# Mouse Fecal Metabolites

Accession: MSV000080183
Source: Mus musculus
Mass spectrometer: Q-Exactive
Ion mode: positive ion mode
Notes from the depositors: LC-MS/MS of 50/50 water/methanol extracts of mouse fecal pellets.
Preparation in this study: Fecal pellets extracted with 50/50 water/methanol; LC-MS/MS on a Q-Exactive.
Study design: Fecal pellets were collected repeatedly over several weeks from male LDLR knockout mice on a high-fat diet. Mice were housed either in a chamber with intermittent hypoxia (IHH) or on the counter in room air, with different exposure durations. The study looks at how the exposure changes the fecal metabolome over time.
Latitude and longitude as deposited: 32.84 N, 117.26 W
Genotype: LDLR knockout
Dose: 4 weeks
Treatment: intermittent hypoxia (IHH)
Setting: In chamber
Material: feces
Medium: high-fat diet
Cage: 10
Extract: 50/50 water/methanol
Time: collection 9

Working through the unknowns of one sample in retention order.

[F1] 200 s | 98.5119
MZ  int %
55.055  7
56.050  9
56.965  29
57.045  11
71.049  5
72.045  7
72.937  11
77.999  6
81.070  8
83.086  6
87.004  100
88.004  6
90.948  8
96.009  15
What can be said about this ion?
Formula: undetermined. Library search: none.

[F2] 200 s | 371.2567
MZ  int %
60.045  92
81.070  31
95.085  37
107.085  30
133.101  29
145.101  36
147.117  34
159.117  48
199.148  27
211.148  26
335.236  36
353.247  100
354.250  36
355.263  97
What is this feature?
Precursor loses H2O to 353.247, 2 H2O to 335.236. By mass alone: 159.117 C12H15+, 147.117 C11H15+, 145.101 C11H13+, 133.101 C10H13+, 107.085 C8H11+, 95.085 C7H11+, 81.070 C6H9+, 60.045 C2H6NO+. Formula: undetermined. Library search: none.

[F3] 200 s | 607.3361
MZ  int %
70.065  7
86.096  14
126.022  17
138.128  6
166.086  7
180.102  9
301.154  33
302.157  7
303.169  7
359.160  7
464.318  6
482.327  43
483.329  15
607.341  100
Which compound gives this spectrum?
By mass alone: 138.128 C9H16N+, 86.096 C5H12N+, 70.065 C4H8N+. Commonly read as 86.096 (leucine or isoleucine immonium), 70.065 (proline immonium), though other structures fit. Formula: undetermined. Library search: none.

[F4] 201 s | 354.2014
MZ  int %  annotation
70.065  14  C4H8N+
81.070  12  C6H9+
86.096  25  C5H12N+
93.070  11  C7H9+
95.085  9  C7H11+
107.085  9  C8H11+
116.071  82  C5H10NO2+
145.101  11  C11H13+
159.117  10  C12H15+ loss of C5H13N3O5
183.149  10  C10H19N2O+ loss of C7H9NO4
211.144  100  C11H19N2O2+ loss of C6H9NO3
212.148  15
312.195  27
354.204  26  C17H28N3O5+ (precursor)
Which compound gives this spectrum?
C17H28N3O5+; most likely C17H27N3O5 as [M+H]+. No structure assigned. (p = 0.72)

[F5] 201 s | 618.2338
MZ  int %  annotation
70.065  16  C4H8N+
72.081  12  C4H10N+
86.096  21  C5H12N+
120.081  12  C8H10N+
136.076  12  C8H10NO+
148.004  100
207.113  8
235.108  6
395.255  22
396.258  7
484.249  17
502.260  15
520.270  26  C26H43NNaO6S+ loss of H2O4S
521.274  8
Identity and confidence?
[M+Na]+ of C26H45NO10S2; a weak lead is 3-Sulfocholyltaurine, CC(CCC(=O)NCCS(=O)(=O)O)C1CCC2C3C(O)CC4CC(OS(=O)(=O)O)CCC4(C)C3CC(O)C12C or something close to it. Likely class: Steroids and steroid derivatives. (p = 0.51).
Ranked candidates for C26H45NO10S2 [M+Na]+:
- 3-Sulfocholyltaurine, CC(CCC(=O)NCCS(=O)(=O)O)C1CCC2C3C(O)CC4CC(OS(=O)(=O)O)CCC4(C)C3CC(O)C12C: 0.13
- CC(CCC(=O)NCCS(=O)(=O)O)C1CCC2C3C(OS(=O)(=O)O)CC4CC(O)CCC4(C)C3CC(O)C12C: 0.09
- CC(CCC(=O)NCCS(=O)(=O)O)C1CCC2C3C(OS(=O)(=O)O)C(O)C4CC(O)CCC4(C)C3CCC12C: 0.07
- none of these: 0.71

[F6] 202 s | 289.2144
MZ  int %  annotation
93.070  24  C7H9+ loss of C12H20O2
95.085  22  C7H11+ loss of C12H18O2
105.070  24  C8H9+ loss of C11H20O2
111.117  18  C8H15+ loss of C11H14O2
119.086  20  C9H11+ loss of C10H18O2
145.101  17  C11H13+ loss of C8H16O2
147.117  33  C11H15+ loss of C8H14O2
166.086  100
189.127  57  C13H17O+ loss of C6H12O
201.128  33  C14H17O+ loss of C5H12O
207.138  30  C13H19O2+ loss of C6H10
219.138  15  C14H19O2+ loss of C5H10
229.195  17  C17H25+ loss of C2H4O2
271.209  25
What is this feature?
Best ion formula, uncertain: C19H29O2+. This scan alone may not settle the call. (p = 0.68)

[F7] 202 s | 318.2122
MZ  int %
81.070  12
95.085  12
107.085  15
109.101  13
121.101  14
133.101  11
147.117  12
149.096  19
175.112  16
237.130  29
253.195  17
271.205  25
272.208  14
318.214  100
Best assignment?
Precursor loses CH2O2 to 272.208. By mass alone: 109.101 C8H13+, 107.085 C8H11+, 95.085 C7H11+, 81.070 C6H9+. Formula: undetermined. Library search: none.

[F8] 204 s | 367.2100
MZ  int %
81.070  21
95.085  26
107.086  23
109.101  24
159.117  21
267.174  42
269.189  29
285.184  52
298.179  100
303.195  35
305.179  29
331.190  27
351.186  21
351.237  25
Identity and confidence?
Precursor loses 2 H2O to 331.190, CH2O2 + H2O to 303.195. By mass alone: 159.117 C12H15+, 109.101 C8H13+, 107.086 C8H11+, 95.085 C7H11+, 81.070 C6H9+. Formula: undetermined. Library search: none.
